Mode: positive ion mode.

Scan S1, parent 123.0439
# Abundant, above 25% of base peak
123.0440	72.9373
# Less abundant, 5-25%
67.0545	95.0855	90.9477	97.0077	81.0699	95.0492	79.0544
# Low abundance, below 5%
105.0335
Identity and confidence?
Likely formula C7H6O2 ([M+H]+, ion C7H7O2+). Retention 1.4 min.

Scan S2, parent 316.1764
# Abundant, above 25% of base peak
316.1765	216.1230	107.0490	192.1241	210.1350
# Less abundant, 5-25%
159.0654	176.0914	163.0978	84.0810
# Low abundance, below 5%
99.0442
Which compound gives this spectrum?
Small ions: 163.0978 C8H11N4+, 159.0654 C7H11O4+, 107.0490 C7H7O+, 99.0442 C5H7O2+, 84.0810 C5H10N+. Retention 1.4 min.

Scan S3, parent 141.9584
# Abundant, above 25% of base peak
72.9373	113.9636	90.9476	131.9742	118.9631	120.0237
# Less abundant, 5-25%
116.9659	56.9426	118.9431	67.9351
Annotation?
Likely inorganic or metal-containing ion. (p = 0.80). Retention 1.4 min.

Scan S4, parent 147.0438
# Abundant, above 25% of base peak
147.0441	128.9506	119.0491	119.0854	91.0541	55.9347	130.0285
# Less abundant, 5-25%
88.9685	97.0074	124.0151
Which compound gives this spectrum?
Composition C9H7O2+; not identified further. Retention 1.4 min.

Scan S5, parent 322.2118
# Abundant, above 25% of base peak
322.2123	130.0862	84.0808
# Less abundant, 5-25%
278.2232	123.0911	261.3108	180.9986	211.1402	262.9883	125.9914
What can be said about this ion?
Tentative composition C17H28N3O3+. (p = 0.69). Retention 1.5 min.
Peak assignments: m/z 84.0808 C5H10N+ | m/z 123.0911 C7H11N2+ | m/z 130.0862 C6H12NO2+ | m/z 278.2232 C16H28N3O+ (loss of CO2) | m/z 322.2123 C17H28N3O3+ (precursor)

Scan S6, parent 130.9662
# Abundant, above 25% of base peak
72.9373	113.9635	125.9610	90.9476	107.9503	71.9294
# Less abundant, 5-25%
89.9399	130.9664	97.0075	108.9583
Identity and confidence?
Likely inorganic or metal-containing ion. (p = 0.80). Retention 1.5 min.

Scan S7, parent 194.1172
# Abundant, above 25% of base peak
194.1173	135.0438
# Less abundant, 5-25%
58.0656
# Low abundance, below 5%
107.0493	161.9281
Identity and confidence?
Likely formula C11H16NO2 ([M]+, ion C11H16NO2+). (p = 0.88). Retention 1.6 min.
Chance of each structure for C11H16NO2 [M]+: (4-carboxyphenyl)methyl-trimethylazanium, C[N+](C)(C)Cc1ccc(C(=O)O)cc1 0.54 | (3-carboxyphenyl)methyl-trimethylazanium, C[N+](C)(C)Cc1cccc(C(=O)O)c1 0.06 | something else 0.40
Peak assignments: m/z 58.0656 C3H8N+ | m/z 135.0438 C8H7O2+ (loss of C3H9N) | m/z 194.1173 C11H16NO2+ (precursor)

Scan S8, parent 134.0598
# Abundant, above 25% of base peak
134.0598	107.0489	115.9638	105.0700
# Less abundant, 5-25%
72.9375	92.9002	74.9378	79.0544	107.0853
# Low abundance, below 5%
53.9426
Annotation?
Composition C8H8NO+; not identified further. A better scan would help confirm this. Retention 1.6 min.

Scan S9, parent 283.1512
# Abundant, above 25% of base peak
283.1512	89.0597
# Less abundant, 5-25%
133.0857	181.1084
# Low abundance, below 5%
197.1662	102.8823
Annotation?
Tentative composition C13H24NaO5+. A better scan would help confirm this. (p = 0.85). Retention 1.6 min.
Peak assignments: m/z 89.0597 C4H9O2+ | m/z 133.0857 C6H13O3+ | m/z 283.1512 C13H24NaO5+ (precursor)

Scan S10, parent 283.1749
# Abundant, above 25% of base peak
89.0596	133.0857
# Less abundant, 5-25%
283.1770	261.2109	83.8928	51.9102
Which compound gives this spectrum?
[M+H]+ of C12H26O7, probably Hexaethylene glycol, OCCOCCOCCOCCOCCOCCO. Class: Organooxygen compounds. (p = 0.90). Retention 1.6 min.
Chance of each structure for C12H26O7 [M+H]+: Hexaethylene glycol, OCCOCCOCCOCCOCCOCCO 0.90 | something else 0.10
Peak assignments: m/z 89.0596 C4H9O2+ | m/z 133.0857 C6H13O3+ | m/z 283.1770 C12H27O7+ (precursor)

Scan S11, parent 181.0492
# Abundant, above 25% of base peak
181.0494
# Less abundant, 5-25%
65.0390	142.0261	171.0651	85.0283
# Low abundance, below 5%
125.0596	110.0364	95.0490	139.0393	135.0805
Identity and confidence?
[M+H-H2O]+ of C9H10O5; probably Syringic acid, COc1cc(C(=O)O)cc(OC)c1O or a near isomer. Class: Benzene and substituted derivatives. (p = 0.72). Retention 1.7 min.
Chance of each structure for C9H10O5 [M+H-H2O]+: Syringic acid, COc1cc(C(=O)O)cc(OC)c1O 0.44 | 3-Hydroxy-4,5-dimethoxybenzoic acid, COc1cc(C(=O)O)cc(O)c1OC 0.04 | something else 0.52
Peak assignments: m/z 65.0390 C5H5+ | m/z 85.0283 C4H5O2+ (loss of C5H4O2) | m/z 95.0490 C6H7O+ (loss of C3H2O3) | m/z 110.0364 C6H6O2+• | m/z 125.0596 C7H9O2+ (loss of C2O2) | m/z 139.0393 C7H7O3+ (loss of C2H2O) | m/z 142.0261 C6H6O4+• | m/z 181.0494 C9H9O4+ (precursor)

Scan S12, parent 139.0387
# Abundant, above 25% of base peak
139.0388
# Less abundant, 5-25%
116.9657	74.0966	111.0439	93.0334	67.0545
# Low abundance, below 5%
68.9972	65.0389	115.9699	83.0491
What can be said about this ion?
Composition C7H7O3+; not identified further. (p = 0.98). Retention 1.7 min.
Chance of each structure for C7H6O3 [M+H]+: 3,6-dihydroxycyclohepta-2,4,6-trien-1-one, O=c1cc(O)ccc(O)c1 0.18 | O=c1ccc(O)ccc1O (in silico) 0.05 | something else 0.77
Peak assignments: m/z 65.0389 C5H5+ (loss of C2H2O3) | m/z 67.0545 C5H7+ (loss of C2O3) | m/z 68.9972 C3HO2+ (loss of C4H6O) | m/z 83.0491 C5H7O+ (loss of C2O2) | m/z 93.0334 C6H5O+ (loss of CH2O2) | m/z 111.0439 C6H7O2+ (loss of CO) | m/z 139.0388 C7H7O3+ (precursor)

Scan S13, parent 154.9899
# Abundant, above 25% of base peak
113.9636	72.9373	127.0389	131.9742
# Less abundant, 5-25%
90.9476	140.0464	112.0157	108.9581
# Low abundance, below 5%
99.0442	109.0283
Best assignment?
Likely inorganic or metal-containing ion. (p = 0.80). Retention 1.8 min.

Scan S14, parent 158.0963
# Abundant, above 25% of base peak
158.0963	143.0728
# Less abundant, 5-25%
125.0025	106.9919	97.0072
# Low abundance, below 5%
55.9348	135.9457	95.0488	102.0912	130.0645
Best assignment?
Composition C11H12N+; not identified further. Possibly formed in the source. Retention 1.8 min.

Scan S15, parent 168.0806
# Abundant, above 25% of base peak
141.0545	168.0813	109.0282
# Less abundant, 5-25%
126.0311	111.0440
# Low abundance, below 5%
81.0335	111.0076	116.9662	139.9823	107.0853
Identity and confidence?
Tentative composition C12H10N+. A better scan would help confirm this. Some main peaks are unassigned, so the spectrum may be mixed. Retention 1.9 min.

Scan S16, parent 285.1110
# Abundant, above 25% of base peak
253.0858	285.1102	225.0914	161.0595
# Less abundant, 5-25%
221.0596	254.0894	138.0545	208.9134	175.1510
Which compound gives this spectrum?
Neutral losses: CH4O to 253.0858, C2H4O2 to 225.0914. Candidate ion formulas, none certain: C17H17O4+, score 0.57; C12H18ClN4O2+, score 0.18. Top candidate: [M+H]+ of C17H16O4. Under C17H17O4+: fragments: 253.0858 C16H13O3+, 225.0914 C15H13O2+, 221.0596 C15H9O2+, 161.0595 C10H9O2+. Retention 1.9 min.

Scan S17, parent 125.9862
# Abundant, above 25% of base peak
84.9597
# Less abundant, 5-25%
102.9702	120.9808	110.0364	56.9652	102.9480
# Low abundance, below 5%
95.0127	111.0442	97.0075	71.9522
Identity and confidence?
Probably not a sample metabolite as such: calcium adduct ion, CaC3H4NO2+. (p = 0.65). Retention 2.0 min.

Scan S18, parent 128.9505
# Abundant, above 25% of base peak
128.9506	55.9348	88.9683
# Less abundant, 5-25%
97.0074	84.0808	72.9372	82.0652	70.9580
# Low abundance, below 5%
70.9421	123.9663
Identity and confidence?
Likely inorganic or metal-containing ion. (p = 0.80). Retention 2.0 min.

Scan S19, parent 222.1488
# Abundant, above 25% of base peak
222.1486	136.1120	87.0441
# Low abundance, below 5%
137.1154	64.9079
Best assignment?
Tentative composition C13H20NO2+. (p = 0.89). Retention 2.0 min.
Peak assignments: m/z 87.0441 C4H7O2+ | m/z 136.1120 C9H14N+ (loss of C4H6O2) | m/z 222.1486 C13H20NO2+ (precursor)

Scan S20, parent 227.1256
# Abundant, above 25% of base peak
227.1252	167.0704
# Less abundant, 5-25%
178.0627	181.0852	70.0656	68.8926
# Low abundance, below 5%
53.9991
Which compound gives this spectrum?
Neutral losses: C2H6O to 181.0852. Small ions: 167.0704 C9H11O3+, 70.0656 C4H8N+. Retention 2.0 min.

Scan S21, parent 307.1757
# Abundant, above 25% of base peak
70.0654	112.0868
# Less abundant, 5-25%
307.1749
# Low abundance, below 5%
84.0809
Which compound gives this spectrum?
Likely formula C15H22N4O3 ([M+H]+, ion C15H23N4O3+). A better scan would help confirm this. (p = 0.74). Retention 2.0 min.
Peak assignments: m/z 70.0654 C4H8N+ | m/z 112.0868 C5H10N3+ | m/z 307.1749 C15H23N4O3+ (precursor)

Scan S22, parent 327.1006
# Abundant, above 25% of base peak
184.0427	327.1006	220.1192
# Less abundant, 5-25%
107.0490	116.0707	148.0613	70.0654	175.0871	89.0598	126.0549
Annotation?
Tentative composition C14H19N2O5S+. (p = 0.51). Retention 2.1 min.
Peak assignments: m/z 70.0654 C4H8N+ | m/z 89.0598 C4H9O2+ | m/z 107.0490 C7H7O+ | m/z 116.0707 C5H10NO2+ | m/z 126.0549 C6H8NO2+ | m/z 148.0613 C5H10NO4+ | m/z 175.0871 C10H11N2O+ | m/z 184.0427 C8H10NO2S+ | m/z 327.1006 C14H19N2O5S+ (precursor)

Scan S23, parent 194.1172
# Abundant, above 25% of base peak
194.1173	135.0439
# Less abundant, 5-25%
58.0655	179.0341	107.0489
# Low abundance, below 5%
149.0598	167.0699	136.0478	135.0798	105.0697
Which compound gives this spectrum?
Likely formula C11H16NO2 ([M]+, ion C11H16NO2+). (p = 0.87). Retention 2.1 min.
Chance of each structure for C11H16NO2 [M]+: (4-carboxyphenyl)methyl-trimethylazanium, C[N+](C)(C)Cc1ccc(C(=O)O)cc1 0.53 | (3-carboxyphenyl)methyl-trimethylazanium, C[N+](C)(C)Cc1cccc(C(=O)O)c1 0.06 | something else 0.41
Peak assignments: m/z 58.0655 C3H8N+ | m/z 107.0489 C7H7O+ (loss of C4H9NO) | m/z 135.0439 C8H7O2+ (loss of C3H9N) | m/z 149.0598 C9H9O2+ (loss of C2H7N) | m/z 194.1173 C11H16NO2+ (precursor)

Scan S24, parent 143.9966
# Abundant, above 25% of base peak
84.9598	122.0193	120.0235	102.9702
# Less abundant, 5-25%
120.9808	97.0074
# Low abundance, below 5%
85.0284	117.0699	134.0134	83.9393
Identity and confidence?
Likely inorganic or metal-containing ion. A better scan would help confirm this. (p = 0.78). Retention 2.1 min.

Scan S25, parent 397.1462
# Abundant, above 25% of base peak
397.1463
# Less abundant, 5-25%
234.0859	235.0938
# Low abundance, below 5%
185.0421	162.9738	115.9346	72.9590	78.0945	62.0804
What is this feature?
[M+Na]+ of C17H26O9; a weak lead is Dihydrosyringin, COc1cc(CCCO)cc(OC)c1OC1OC(CO)C(O)C(O)C1O or something close to it. Class: Organooxygen compounds. (p = 0.52). Retention 2.1 min.
Chance of each structure for C17H26O9 [M+Na]+: Dihydrosyringin, COc1cc(CCCO)cc(OC)c1OC1OC(CO)C(O)C(O)C1O 0.52 | something else 0.48
Peak assignments: m/z 185.0421 C6H10NaO5+ | m/z 234.0859 C11H15NaO4+• | m/z 235.0938 C11H16NaO4+ | m/z 397.1463 C17H26NaO9+ (precursor)

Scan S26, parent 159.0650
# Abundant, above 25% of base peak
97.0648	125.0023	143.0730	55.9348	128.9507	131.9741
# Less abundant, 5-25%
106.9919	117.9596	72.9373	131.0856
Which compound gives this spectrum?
Tentative composition C7H11O4+. A better scan would help confirm this. Retention 2.1 min.

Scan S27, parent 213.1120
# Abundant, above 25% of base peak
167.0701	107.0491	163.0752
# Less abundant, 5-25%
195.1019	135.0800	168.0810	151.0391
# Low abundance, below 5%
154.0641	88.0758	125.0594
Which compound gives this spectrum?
[M+H]+ of C11H16O4; best candidate, uncertain: 4-(3-hydroxypropyl)-2,6-dimethoxyphenol, COc1cc(CCCO)cc(OC)c1O. Class: Phenols. (p = 0.67). Retention 2.1 min.
Chance of each structure for C11H16O4 [M+H]+: 4-(3-hydroxypropyl)-2,6-dimethoxyphenol, COc1cc(CCCO)cc(OC)c1O 0.67 | something else 0.33
Peak assignments: m/z 107.0491 C7H7O+ | m/z 135.0800 C9H11O+ (loss of C2H6O3) | m/z 151.0391 C8H7O3+ (loss of C3H10O) | m/z 163.0752 C10H11O2+ (loss of CH6O2) | m/z 167.0701 C9H11O3+ (loss of C2H6O) | m/z 195.1019 C11H15O3+ (loss of H2O)

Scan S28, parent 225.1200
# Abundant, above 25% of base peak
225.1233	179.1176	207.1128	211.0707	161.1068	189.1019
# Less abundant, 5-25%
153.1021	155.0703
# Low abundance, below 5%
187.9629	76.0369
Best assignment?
Likely formula C11H16N2O3 ([M+H]+, ion C11H17N2O3+). (p = 0.70). Retention 2.1 min.
Peak assignments: m/z 153.1021 C8H13N2O+ (loss of C3H4O2) | m/z 155.0703 C8H11O3+ (loss of C3H6N2) | m/z 161.1068 C10H13N2+ (loss of CH2O2 + H2O) | m/z 179.1176 C10H15N2O+ (loss of CH2O2) | m/z 189.1019 C11H13N2O+ (loss of 2 H2O) | m/z 207.1128 C11H15N2O2+ (loss of H2O) | m/z 225.1233 C11H17N2O3+ (precursor)

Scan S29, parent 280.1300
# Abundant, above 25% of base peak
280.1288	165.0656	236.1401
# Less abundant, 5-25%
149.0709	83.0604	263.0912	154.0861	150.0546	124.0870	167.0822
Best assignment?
Neutral losses: CO2 to 236.1401. Small ions: 154.0861 C8H12NO2+, 124.0870 C6H10N3+, 83.0604 C4H7N2+. Retention 2.1 min.

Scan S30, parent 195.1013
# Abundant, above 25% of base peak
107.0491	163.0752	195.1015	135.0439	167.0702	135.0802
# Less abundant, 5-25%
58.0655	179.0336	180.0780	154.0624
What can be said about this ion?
Likely formula C11H14O3 ([M+H]+, ion C11H15O3+). (p = 0.72). Retention 2.1 min.
Chance of each structure for C11H14O3 [M+H]+: 2,6-Dimethoxy-4-(1-propenyl)phenol, CC=Cc1cc(OC)c(O)c(OC)c1 0.46 | COc1cc2c(c(OC)c1O)CCC2 0.07 | 2,4-dimethoxy-6-[(E)-prop-1-enyl]phenol, CC=Cc1cc(OC)cc(OC)c1O 0.03 | something else 0.44
Peak assignments: m/z 107.0491 C7H7O+ (loss of C4H8O2) | m/z 135.0439 C8H7O2+ (loss of C3H8O) | m/z 135.0802 C9H11O+ (loss of C2H4O2) | m/z 163.0752 C10H11O2+ (loss of CH4O) | m/z 167.0702 C9H11O3+ (loss of C2H4) | m/z 180.0780 C10H12O3+• | m/z 195.1015 C11H15O3+ (precursor)

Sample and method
Species: Homo sapiens
Mass spectrometer: Q Exactive
Material: stool
Treatment: sleep restriction/sleep loss
Extract: ethanol-water (9:1)
Method: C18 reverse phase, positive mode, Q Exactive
Time: visit 1
Study: ONR Primary - Stool
